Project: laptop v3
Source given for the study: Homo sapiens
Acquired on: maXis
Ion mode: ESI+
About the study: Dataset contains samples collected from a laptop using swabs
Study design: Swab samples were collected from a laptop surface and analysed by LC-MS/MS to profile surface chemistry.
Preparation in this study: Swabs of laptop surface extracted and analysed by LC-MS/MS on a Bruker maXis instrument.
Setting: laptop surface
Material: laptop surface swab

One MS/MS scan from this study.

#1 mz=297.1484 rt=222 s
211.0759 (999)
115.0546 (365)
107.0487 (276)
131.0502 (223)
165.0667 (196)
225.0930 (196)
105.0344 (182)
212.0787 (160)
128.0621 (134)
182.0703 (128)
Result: Likely formula C19H20O3 ([M+H]+, ion C19H21O3+).
Peak assignments: 105.0344 = C7H5O+; 107.0487 = C7H7O+; 115.0546 = C9H7+; 128.0621 = C10H8+•; 211.0759 = C14H11O2+ (C5H10O lost)
Candidates for C19H20O3 [M+H]+, with the chance of each: COc1ccc2c3c1OC1C(=O)C=CC4C(C2)C(C)CCC314 14%; 1-hydroxy-9-methyl-2-pentylbenzo[c]chromen-6-one, CCCCCc1ccc2oc(=O)c3ccc(C)cc3c2c1O 4%; none of these 82%
